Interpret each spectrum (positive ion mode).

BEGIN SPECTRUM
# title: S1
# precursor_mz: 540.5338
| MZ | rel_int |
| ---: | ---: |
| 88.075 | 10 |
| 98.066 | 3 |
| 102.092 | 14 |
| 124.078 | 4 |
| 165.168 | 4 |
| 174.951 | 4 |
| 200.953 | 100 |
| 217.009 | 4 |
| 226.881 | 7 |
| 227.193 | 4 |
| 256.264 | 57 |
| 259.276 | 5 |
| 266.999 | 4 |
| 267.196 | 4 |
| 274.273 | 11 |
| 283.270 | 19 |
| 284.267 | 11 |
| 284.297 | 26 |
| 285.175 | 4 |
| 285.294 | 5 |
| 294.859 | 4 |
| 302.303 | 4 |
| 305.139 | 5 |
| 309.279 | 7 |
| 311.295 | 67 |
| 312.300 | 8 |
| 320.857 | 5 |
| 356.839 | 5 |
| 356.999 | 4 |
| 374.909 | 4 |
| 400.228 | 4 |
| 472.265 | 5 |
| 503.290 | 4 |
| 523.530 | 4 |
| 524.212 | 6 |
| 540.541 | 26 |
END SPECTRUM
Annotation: Best ion formula, uncertain: C34H70NO3+. A better scan would help confirm this. It comes off at 412 s.

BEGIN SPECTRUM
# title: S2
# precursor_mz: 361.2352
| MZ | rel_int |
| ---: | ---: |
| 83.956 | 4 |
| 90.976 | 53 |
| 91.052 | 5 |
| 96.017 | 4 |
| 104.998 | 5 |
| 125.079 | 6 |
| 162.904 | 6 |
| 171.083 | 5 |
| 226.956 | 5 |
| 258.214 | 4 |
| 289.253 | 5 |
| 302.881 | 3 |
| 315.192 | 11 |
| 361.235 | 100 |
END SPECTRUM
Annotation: Best ion formula, uncertain: C20H34NaO4+. A better scan would help confirm this. It comes off at 385 s.

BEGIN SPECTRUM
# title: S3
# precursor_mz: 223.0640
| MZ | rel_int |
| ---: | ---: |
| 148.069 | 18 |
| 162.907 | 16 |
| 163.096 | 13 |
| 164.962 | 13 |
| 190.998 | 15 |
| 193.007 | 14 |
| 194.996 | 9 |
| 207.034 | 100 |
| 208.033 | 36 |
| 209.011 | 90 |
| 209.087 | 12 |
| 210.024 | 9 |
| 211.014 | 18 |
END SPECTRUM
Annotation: Likely siloxane background ion. Estimated probability 0.95. It comes off at 393 s.

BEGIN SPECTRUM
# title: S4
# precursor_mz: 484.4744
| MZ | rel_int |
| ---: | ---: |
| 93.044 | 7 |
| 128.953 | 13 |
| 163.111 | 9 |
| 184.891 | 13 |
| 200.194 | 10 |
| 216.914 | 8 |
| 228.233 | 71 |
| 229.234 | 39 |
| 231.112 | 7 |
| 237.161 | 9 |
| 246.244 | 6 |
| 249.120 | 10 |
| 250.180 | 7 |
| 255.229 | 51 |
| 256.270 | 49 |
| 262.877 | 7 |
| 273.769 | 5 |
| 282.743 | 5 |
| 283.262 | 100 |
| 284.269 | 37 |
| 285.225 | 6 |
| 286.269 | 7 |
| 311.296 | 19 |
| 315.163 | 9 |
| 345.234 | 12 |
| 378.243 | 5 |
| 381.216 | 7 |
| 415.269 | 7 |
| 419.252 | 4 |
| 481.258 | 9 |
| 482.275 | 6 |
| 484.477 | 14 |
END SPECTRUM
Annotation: Best ion formula, uncertain: C30H62NO3+. A better scan would help confirm this. It comes off at 399 s.

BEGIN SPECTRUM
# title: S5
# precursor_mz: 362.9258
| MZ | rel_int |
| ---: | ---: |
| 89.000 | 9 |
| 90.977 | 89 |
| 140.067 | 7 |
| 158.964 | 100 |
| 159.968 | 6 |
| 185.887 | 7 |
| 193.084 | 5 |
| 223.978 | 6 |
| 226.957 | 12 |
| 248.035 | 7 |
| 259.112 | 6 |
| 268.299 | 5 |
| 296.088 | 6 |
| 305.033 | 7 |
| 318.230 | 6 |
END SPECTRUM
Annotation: Likely inorganic or metal-containing ion. Estimated probability 0.80. It comes off at 413 s.

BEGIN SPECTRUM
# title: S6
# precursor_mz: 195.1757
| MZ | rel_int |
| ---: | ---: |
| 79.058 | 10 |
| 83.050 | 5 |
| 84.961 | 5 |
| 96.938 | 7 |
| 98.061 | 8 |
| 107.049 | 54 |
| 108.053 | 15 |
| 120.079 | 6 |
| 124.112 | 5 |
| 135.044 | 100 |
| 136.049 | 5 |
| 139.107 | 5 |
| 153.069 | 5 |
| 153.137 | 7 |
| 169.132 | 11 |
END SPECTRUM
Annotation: Best ion formula, uncertain: C13H23O+. A better scan would help confirm this. Much of the strong signal is not assigned to this ion. It comes off at 370 s.

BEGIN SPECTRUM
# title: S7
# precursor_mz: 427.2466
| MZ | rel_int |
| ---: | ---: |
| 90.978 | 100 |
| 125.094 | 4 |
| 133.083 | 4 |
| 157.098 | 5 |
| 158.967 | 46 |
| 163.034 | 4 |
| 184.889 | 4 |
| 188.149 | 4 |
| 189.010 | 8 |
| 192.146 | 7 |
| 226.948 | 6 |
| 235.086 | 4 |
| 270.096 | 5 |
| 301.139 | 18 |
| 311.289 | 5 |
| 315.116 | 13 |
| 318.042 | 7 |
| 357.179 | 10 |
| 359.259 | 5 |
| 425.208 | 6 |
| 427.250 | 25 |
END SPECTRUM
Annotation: Best ion formula, uncertain: C24H36NaO5+. A better scan would help confirm this. It comes off at 412 s.

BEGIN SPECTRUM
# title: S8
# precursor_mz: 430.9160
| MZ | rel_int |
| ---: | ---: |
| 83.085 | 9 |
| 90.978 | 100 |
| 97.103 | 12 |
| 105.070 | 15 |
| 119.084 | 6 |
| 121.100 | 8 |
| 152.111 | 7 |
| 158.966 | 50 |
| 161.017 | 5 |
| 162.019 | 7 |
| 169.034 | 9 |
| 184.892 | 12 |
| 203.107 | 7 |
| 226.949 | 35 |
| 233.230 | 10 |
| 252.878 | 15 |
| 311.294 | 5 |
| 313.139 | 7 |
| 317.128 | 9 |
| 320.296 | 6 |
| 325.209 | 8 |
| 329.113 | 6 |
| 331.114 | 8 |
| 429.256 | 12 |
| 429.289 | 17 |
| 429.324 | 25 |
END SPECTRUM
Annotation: Likely inorganic or metal-containing ion. A better scan would help confirm this. Estimated probability 0.69. It comes off at 409 s.

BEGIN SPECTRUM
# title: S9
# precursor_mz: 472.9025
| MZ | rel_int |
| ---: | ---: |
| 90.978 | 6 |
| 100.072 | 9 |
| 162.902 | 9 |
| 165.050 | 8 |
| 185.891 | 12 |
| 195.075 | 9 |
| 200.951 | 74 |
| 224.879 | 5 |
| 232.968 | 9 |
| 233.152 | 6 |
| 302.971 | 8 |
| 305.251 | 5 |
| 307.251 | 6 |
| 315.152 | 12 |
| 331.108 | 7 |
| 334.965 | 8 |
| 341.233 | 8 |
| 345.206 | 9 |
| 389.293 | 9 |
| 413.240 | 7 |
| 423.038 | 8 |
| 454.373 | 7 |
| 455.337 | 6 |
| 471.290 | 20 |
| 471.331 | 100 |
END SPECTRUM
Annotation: Likely inorganic or metal-containing ion. A better scan would help confirm this. Estimated probability 0.62. It comes off at 414 s.

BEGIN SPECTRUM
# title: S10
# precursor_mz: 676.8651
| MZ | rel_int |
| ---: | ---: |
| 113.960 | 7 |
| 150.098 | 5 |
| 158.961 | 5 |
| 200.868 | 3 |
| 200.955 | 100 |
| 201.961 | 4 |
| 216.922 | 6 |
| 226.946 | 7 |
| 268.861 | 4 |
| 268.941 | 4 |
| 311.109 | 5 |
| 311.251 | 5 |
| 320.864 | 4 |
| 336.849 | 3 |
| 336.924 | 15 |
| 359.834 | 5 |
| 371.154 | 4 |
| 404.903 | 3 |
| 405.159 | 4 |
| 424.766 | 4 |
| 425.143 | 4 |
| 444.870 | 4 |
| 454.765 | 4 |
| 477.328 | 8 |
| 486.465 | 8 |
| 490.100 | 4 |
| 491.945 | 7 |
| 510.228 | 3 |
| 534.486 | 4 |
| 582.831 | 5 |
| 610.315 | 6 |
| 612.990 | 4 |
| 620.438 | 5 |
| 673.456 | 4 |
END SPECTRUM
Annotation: Likely inorganic or metal-containing ion. Estimated probability 0.65. It comes off at 408 s.

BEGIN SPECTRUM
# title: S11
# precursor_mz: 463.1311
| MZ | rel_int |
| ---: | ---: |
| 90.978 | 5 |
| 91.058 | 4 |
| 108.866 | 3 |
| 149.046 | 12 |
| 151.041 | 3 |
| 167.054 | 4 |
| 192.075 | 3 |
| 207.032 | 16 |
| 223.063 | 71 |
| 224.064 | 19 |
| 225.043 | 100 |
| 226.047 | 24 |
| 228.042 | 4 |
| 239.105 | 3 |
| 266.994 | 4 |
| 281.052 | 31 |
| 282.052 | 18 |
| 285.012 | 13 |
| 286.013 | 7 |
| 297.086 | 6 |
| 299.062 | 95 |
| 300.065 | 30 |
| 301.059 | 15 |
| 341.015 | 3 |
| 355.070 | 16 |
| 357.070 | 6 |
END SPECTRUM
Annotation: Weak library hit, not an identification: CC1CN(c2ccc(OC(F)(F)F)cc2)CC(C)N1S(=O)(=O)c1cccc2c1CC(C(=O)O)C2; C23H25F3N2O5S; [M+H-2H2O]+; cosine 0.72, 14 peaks. Formula: undetermined. It comes off at 409 s.

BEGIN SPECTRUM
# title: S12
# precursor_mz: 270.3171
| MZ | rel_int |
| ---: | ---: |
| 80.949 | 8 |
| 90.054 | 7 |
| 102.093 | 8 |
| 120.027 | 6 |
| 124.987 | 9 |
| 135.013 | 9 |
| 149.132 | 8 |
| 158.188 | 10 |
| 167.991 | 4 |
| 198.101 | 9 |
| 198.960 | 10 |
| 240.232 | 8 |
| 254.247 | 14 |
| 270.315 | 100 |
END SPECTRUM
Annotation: Ion formula C18H40N+; adduct and structure open. A better scan would help confirm this. It comes off at 373 s.

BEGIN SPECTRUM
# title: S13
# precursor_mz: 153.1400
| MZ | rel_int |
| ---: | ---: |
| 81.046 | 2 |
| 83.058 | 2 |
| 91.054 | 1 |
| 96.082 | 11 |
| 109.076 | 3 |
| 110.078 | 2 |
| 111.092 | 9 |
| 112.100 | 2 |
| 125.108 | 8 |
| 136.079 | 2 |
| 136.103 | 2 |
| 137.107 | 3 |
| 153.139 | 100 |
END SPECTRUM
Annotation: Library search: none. Formula: undetermined. Mass differences fit C2H4 to 125.108. Low-mass fragments fit 137.107 C8H13N2+, 125.108 C7H13N2+, 111.092 C6H11N2+, 109.076 C6H9N2+, 96.082 C6H10N+. It comes off at 414 s.

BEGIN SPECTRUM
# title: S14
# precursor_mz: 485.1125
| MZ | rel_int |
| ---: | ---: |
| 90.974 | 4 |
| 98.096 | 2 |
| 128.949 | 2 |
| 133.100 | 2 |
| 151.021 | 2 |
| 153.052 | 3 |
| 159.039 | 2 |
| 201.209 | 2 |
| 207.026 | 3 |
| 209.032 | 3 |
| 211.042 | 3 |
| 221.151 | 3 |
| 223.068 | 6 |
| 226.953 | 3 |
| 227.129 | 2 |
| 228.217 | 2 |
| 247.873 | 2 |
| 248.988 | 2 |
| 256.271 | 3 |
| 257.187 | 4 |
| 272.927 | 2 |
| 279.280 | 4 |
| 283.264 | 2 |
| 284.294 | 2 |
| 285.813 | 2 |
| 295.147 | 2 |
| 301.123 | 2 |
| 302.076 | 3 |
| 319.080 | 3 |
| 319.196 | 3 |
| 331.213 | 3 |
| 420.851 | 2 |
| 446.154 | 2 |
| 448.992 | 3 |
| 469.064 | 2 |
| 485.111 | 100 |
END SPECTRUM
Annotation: Best ion formula, uncertain: C23H21F3N2NaO3S+. This ion alone may not settle the call. It comes off at 408 s.

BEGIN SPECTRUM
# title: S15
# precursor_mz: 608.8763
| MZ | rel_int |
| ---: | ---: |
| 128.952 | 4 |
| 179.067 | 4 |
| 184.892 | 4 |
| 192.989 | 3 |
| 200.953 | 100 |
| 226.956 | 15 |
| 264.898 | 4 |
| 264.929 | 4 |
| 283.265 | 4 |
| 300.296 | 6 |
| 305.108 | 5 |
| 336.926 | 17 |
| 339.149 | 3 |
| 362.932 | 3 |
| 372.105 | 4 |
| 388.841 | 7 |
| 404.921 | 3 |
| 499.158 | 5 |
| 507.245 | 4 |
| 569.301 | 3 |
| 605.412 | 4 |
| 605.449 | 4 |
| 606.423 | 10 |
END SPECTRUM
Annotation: Likely inorganic or metal-containing ion. A better scan would help confirm this. Estimated probability 0.77. It comes off at 412 s.

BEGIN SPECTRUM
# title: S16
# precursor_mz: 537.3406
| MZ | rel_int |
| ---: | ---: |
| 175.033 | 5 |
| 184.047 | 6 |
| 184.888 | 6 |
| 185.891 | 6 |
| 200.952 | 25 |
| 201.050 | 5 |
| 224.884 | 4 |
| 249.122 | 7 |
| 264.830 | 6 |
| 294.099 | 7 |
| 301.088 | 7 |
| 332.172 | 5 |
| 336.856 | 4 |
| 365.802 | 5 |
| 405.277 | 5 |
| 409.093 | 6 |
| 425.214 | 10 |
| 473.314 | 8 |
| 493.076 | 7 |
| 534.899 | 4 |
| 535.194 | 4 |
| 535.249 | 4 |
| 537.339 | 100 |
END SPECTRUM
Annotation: Best ion formula, uncertain: C28H50NaO8+. A better scan would help confirm this. It comes off at 387 s.

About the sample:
Acquired on: maXis
Run type: blank
Method: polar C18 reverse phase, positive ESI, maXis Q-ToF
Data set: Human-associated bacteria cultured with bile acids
Tags: bacteria, cultures, bile acids, anaerobes, LC-MS/MS, metabolomics
